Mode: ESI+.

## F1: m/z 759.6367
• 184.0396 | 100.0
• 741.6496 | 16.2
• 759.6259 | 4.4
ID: Ion formula probably C43H88N2O6P+. RT 22.4 min.

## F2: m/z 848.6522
• 184.0363 | 100.0 (C4H11NO5P+)
• 665.7364 | 2.6
• 788.7169 | 35.1
• 789.7021 | 28.0
ID: C50H91NO7P+; most likely C50H90NO7P as [M+H]+. No structure assigned. This scan alone may not settle the call. RT 22.7 min.

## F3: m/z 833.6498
• 146.9820 | 10.2 (C2H5NaO4P+)
• 610.5931 | 3.1
• 650.5856 | 100.0
• 774.5779 | 24.8 (C44H82NNaO6P+)
ID: C47H91N2NaO6P+; most likely C47H91N2O6P as [M+Na]+. No structure assigned. RT 22.4 min.

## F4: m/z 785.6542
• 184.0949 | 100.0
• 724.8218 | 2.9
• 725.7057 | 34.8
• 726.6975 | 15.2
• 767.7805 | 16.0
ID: Ion formula C45H90N2O6P+; adduct and structure open. This scan alone may not settle the call. RT 22.7 min.

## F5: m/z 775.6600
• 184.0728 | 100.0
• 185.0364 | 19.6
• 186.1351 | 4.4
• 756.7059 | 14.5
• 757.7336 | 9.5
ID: A weak lead: PE-Cer 42:1;O2, C44H89N2O6P, [M+H]+. What was isolated is the M+2 isotope of that ion. RT 22.7 min.

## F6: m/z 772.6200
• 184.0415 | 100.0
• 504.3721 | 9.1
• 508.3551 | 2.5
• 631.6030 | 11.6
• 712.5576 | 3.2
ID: Ion formula probably C44H87NO7P+. This scan alone may not settle the call. Some main peaks are unassigned, so the spectrum may be mixed. RT 22.8 min.

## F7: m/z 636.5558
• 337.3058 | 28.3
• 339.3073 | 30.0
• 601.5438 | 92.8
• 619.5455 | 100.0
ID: Ion formula probably C39H74NO5+. This scan alone may not settle the call. Some main peaks are unassigned, so the spectrum may be mixed. RT 22.5 min.

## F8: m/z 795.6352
• 146.9822 | 14.6 (C2H5NaO4P+)
• 572.5778 | 2.8
• 590.5892 | 2.5
• 612.5701 | 100.0
• 613.5743 | 25.7
• 736.5634 | 43.9 (C41H80NNaO6P+)
• 737.5670 | 12.2
• 795.6377 | 3.4 (precursor)
ID: C44H89N2NaO6P+; most likely C44H89N2O6P as [M+Na]+. No structure assigned. RT 22.7 min.

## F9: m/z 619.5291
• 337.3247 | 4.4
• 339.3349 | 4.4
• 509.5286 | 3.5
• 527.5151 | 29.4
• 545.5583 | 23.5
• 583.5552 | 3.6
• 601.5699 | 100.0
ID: Ion formula probably C39H71O5+. This scan alone may not settle the call. Some main peaks are unassigned, so the spectrum may be mixed. RT 22.6 min.

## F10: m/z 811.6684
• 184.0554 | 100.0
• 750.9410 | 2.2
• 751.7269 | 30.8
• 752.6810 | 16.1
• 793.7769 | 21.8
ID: Ion formula probably C47H92N2O6P+. This scan alone may not settle the call. Some main peaks are unassigned, so the spectrum may be mixed. RT 22.6 min.

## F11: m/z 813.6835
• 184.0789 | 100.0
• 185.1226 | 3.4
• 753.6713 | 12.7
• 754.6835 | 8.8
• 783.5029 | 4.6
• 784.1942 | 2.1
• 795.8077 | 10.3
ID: Ion formula probably C47H94N2O6P+. Some main peaks are unassigned, so the spectrum may be mixed. RT 22.7 min.

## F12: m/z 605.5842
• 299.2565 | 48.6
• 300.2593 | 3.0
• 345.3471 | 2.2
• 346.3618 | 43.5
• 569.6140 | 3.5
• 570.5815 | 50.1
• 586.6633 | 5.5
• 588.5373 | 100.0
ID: Reads as inorganic or metal-containing ion. RT 22.7 min.

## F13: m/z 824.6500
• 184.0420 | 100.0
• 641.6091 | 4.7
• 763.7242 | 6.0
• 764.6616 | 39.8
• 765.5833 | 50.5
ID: Ion formula probably C48H91NO7P+. This scan alone may not settle the call. RT 22.7 min.

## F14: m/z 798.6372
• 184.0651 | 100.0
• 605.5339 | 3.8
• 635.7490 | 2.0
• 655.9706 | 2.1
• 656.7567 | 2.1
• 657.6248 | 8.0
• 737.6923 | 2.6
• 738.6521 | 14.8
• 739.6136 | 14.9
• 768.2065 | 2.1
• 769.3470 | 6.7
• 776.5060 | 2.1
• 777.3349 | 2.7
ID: Likely the lipid PC O-38:3 (C46H88NO7P, [M+H]+). This scan alone may not settle the call. RT 22.5 min.

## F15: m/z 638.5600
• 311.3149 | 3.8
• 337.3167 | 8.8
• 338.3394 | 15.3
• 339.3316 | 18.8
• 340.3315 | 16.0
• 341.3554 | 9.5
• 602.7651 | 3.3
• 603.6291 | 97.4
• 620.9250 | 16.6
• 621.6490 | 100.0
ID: Reads as inorganic or metal-containing ion. RT 22.6 min.

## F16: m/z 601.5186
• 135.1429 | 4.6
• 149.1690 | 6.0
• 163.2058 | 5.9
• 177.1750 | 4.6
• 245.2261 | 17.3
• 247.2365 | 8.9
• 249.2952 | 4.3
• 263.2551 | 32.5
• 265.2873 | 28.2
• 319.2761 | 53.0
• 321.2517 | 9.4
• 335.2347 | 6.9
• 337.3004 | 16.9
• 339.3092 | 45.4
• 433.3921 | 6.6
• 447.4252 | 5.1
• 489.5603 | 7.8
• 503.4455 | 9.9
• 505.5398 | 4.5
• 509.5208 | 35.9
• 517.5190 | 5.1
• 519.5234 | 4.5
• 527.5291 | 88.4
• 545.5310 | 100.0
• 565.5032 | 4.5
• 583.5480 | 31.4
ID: Ion formula probably C39H69O4+. RT 22.5 min.

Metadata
Sample origin: Homo sapiens
Mass spectrometer: LTQ Velos ETD
Preparation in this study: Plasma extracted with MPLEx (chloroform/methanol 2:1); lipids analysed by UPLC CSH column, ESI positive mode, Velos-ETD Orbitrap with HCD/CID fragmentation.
Run details: material: blood plasma; clinical group: undiagnosed disease network participant (proband or relative); method: LC-MS/MS lipidomics, positive mode
Dataset: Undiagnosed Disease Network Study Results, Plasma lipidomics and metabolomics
